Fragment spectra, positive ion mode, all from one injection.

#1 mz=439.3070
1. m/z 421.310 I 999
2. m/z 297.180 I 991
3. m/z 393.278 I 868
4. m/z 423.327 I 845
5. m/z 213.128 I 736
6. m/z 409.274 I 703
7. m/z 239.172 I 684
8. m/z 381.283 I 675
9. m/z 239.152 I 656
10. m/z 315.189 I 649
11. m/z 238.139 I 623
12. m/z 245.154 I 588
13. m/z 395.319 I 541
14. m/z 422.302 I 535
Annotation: Best ion formula, uncertain: C25H43O6+. Retention time: 469 s.

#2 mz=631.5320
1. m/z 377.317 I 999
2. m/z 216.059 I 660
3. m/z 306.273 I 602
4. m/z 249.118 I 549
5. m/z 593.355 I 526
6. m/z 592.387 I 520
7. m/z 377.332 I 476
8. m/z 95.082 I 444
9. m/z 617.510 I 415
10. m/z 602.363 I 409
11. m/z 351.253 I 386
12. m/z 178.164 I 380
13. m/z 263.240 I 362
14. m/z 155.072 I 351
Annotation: Best ion formula, uncertain: C40H71O5+. This scan alone may not settle the call. Some main peaks are unassigned, so the spectrum may be mixed. Retention time: 469 s.

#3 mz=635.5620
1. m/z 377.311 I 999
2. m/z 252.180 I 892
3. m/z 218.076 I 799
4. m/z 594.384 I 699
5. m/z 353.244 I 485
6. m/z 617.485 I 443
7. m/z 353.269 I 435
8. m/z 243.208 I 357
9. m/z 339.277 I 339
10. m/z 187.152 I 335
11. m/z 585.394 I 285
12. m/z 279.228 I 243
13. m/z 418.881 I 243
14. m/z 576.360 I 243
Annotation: Best ion formula, uncertain: C40H75O5+. This scan alone may not settle the call. Some main peaks are unassigned, so the spectrum may be mixed. Retention time: 471 s.

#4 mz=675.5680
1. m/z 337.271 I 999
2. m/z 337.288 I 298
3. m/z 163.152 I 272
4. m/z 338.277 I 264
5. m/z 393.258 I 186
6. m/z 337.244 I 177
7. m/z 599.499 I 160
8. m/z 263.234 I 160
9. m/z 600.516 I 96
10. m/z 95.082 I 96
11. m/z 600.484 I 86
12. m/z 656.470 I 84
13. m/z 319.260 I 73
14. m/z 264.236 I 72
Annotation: Unknown. Retention time: 472 s.

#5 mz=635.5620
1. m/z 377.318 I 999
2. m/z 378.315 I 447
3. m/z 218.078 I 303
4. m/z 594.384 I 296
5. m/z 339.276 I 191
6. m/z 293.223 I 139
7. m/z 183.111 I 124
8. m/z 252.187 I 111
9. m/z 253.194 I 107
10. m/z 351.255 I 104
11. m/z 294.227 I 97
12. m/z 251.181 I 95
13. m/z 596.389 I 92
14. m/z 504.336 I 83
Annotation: Best ion formula, uncertain: C40H75O5+. This scan alone may not settle the call. Some main peaks are unassigned, so the spectrum may be mixed. Retention time: 472 s.

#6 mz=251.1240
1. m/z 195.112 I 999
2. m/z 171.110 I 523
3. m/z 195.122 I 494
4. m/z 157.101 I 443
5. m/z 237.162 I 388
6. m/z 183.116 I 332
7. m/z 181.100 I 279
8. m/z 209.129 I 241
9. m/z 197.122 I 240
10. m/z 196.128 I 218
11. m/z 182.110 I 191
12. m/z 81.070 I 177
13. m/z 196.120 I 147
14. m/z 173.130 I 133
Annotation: Fragments with one fitting formula: 81.070 C6H9+. Retention time: 476 s.

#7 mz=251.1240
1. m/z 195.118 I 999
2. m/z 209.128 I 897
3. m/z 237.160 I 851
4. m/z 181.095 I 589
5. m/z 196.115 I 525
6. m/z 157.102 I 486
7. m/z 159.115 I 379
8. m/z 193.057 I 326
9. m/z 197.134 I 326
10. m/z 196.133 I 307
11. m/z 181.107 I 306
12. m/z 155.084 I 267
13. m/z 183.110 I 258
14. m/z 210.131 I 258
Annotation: Fragments with one fitting formula: 157.102 C12H13+. Retention time: 477 s.

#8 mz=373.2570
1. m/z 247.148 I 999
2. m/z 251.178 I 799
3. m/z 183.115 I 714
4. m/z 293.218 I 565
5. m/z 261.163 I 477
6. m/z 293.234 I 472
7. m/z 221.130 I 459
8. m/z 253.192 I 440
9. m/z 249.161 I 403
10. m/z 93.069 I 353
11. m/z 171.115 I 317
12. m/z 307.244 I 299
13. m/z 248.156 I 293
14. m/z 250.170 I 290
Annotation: Not annotated. Retention time: 477 s.

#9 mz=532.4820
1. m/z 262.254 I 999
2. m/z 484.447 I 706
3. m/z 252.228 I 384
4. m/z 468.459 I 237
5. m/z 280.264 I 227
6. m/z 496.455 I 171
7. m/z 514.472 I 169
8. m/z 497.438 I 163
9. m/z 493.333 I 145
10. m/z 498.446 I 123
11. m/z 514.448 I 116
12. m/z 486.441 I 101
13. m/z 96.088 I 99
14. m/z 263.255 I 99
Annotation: Mass differences fit H2O to 514.472, C2H6O to 486.441. Retention time: 477 s.

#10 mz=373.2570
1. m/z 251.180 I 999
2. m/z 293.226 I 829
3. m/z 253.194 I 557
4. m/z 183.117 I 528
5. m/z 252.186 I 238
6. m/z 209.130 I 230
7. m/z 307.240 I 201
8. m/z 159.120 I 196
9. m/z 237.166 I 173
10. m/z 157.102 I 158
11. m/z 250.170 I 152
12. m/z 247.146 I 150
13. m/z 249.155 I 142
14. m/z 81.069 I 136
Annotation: Fragments with one fitting formula: 157.102 C12H13+, 81.069 C6H9+. Retention time: 479 s.

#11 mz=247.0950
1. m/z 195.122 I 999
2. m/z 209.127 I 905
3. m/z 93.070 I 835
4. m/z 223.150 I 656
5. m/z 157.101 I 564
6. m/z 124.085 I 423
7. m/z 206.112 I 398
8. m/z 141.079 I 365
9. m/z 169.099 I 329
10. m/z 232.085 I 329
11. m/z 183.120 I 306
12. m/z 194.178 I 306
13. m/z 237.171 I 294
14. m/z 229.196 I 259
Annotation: Best ion formula, uncertain: C12H16NaO4+. Retention time: 480 s.

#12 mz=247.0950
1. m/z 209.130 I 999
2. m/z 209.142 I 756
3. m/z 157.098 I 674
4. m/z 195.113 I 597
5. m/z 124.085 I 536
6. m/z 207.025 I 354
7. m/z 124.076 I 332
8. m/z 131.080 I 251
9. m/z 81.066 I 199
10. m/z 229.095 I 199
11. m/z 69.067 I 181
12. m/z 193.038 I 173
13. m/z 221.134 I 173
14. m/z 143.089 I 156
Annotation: Fragments with one fitting formula: 157.098 C7H13N2O2+, 124.076 C7H10NO+. Retention time: 480 s.

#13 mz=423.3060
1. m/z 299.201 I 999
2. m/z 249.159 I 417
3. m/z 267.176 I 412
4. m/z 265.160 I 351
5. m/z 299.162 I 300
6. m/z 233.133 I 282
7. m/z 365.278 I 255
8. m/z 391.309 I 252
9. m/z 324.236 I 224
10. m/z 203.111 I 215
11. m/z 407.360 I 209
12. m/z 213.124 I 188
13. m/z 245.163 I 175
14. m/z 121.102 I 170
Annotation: Fragments with one fitting formula: 121.102 C9H13+. Retention time: 482 s.

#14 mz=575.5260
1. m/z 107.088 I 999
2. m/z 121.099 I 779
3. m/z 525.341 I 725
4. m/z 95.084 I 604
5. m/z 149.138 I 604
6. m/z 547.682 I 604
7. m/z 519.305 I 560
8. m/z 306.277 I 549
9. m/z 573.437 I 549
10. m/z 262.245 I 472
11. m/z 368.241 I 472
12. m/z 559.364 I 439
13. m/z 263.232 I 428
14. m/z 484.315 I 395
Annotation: Unassigned. Retention time: 483 s.

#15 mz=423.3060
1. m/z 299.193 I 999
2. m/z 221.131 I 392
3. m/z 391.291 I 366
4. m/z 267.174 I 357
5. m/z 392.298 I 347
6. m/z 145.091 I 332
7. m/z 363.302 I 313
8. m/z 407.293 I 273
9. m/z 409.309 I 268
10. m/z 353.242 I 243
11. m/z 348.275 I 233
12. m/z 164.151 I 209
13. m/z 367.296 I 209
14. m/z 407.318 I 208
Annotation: Mass differences fit C2H5NO2 to 348.275. Retention time: 484 s.

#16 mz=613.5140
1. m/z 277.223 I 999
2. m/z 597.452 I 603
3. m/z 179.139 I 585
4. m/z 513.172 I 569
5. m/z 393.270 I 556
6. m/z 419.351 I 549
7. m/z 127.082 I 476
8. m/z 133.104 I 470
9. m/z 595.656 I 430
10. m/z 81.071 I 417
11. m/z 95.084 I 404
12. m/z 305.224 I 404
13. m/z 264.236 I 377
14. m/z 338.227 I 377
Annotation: Fragments with one fitting formula: 81.071 C6H9+. Retention time: 485 s.

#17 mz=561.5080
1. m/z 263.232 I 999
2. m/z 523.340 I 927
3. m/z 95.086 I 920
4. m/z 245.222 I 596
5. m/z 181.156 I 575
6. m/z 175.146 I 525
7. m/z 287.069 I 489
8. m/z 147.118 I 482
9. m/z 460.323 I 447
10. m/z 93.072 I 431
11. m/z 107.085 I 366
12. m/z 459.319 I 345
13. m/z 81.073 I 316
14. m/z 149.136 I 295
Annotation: Fragments with one fitting formula: 147.118 C11H15+, 107.085 C8H11+, 95.086 C7H11+. Retention time: 485 s.

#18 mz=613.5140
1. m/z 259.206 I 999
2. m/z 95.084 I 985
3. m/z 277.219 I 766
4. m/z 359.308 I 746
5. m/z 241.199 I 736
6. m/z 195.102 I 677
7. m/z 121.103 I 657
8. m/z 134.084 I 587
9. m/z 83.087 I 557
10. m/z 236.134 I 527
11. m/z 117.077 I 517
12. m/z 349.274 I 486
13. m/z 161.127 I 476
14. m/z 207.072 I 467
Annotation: Unassigned. Retention time: 485 s.

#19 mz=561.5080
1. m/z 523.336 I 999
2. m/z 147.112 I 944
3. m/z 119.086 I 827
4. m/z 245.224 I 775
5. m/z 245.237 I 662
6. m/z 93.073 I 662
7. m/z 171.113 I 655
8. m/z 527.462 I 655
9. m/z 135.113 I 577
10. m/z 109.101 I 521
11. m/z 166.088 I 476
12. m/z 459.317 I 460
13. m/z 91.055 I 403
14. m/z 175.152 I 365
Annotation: Fragments with one fitting formula: 147.112 C6H15N2O2+, 135.113 C5H15N2O2+, 119.086 C9H11+, 91.055 C7H7+. Possible markers: 91.055 (benzyl or tropylium). Retention time: 485 s.

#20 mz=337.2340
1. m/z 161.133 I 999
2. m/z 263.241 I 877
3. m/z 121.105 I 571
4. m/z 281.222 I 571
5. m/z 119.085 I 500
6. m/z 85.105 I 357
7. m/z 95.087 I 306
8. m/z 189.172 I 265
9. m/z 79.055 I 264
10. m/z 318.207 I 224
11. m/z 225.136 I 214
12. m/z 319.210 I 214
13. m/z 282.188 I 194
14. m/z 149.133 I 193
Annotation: Not annotated. Retention time: 486 s.

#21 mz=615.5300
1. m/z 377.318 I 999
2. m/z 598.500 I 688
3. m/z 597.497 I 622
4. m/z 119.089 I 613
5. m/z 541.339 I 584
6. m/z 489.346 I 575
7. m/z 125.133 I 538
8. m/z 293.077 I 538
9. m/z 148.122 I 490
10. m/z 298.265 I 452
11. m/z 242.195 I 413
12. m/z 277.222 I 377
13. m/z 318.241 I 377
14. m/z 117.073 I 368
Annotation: Fragments with one fitting formula: 125.133 C9H17+. Retention time: 487 s.

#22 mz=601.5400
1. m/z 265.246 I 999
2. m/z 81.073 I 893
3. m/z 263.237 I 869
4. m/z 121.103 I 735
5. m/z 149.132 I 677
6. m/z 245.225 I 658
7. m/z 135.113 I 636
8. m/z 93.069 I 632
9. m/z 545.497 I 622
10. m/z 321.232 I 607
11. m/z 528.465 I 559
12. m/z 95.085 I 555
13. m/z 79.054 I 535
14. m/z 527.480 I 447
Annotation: Fragments with one fitting formula: 149.132 C11H17+, 135.113 C5H15N2O2+, 95.085 C7H11+, 79.054 C6H7+. Retention time: 487 s.

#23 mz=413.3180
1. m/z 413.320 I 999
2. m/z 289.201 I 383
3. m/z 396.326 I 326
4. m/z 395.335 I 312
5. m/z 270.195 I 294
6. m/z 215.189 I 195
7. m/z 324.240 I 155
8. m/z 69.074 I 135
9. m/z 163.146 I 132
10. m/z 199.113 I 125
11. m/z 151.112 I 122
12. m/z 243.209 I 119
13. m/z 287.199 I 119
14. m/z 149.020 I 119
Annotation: Fragments with one fitting formula: 151.112 C10H15O+. Retention time: 488 s.

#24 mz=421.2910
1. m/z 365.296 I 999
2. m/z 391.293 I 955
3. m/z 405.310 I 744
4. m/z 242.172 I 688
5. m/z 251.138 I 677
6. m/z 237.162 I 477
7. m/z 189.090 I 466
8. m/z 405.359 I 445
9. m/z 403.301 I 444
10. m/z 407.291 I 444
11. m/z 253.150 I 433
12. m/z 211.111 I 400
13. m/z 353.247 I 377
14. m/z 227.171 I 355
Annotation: No confident match or formula. Retention time: 489 s.

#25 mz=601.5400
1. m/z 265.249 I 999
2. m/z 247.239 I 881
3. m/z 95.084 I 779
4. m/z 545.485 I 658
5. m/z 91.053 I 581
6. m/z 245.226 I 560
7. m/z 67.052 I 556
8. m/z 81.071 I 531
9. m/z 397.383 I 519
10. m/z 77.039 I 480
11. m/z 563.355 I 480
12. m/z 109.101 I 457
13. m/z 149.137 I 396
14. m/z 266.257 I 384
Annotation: Fragments with one fitting formula: 81.071 C6H9+, 77.039 C6H5+. Retention time: 489 s.

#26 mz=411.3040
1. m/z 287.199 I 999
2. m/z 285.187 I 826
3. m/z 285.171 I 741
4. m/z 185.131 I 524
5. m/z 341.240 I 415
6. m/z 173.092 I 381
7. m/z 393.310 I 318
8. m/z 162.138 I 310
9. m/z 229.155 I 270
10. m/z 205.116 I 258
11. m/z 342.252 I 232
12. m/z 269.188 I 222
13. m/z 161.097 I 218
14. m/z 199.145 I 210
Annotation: Not annotated. Retention time: 489 s.

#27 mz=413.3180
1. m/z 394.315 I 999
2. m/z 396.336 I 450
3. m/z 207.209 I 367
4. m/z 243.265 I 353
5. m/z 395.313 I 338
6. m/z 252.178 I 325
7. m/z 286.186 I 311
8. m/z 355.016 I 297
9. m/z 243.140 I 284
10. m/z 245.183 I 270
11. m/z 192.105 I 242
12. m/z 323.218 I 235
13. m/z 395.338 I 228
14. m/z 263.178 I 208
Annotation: Unknown. Retention time: 489 s.

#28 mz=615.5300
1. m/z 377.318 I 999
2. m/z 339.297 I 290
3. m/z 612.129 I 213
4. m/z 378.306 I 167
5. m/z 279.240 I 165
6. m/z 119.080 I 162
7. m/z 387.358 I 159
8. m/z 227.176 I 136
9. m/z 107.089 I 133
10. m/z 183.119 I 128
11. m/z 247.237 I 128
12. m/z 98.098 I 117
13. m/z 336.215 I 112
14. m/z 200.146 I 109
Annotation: Unassigned. Retention time: 489 s.

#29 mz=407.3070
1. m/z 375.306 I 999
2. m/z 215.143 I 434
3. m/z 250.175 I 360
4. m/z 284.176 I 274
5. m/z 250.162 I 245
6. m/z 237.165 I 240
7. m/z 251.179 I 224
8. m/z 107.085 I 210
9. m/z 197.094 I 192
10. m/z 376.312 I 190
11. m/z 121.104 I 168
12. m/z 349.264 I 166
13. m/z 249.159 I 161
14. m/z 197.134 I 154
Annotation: Fragments with one fitting formula: 107.085 C8H11+. Retention time: 493 s.

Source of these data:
Sample origin: Lecanicillium psalliotae
Instrument: Xevo TQ MS
Strain: H35
Medium: brown rice
Title: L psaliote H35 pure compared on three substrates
Keywords: Hyperparasite fungi
